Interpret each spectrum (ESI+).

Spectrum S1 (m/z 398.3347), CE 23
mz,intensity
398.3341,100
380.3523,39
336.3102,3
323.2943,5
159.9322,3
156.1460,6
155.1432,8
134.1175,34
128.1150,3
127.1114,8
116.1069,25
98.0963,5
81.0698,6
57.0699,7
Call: Composition C24H45O4+; not identified further. The selected precursor is its M+1 isotope peak. The spectrum may be mixed. It comes off at 18.7 min.

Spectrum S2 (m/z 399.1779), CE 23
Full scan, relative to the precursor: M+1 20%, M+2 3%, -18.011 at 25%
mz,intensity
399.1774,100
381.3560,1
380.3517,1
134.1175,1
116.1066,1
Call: Ion formula probably C21H28NaO6+. Another ion of the same compound would help confirm this. It comes off at 18.7 min.

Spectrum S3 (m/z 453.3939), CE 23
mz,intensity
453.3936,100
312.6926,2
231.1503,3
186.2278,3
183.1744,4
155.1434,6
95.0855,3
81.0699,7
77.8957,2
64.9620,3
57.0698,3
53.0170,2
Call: Likely formula C28H54O5 ([M+H-H2O]+, ion C28H53O4+). Estimated probability 0.74. The spectrum may be mixed. It comes off at 18.6 min.
Possible structures for C28H52O4 [M+H]+ (probability): CCOC1CCCCC1(CC(C)C)OC(=O)CCCC(CC(C)C)(OC)C1CCCCC1, p=14%; other, p=86%

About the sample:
Sample origin: Homo sapiens
Instrument: Thermo Orbitrap Exploris 240
Treatment: HCMV infection (TB40/E-GFP)
Time: 24 hours post infection
Material: cultured fibroblast cells
Strain: HFF-hTERT fibroblasts
Project: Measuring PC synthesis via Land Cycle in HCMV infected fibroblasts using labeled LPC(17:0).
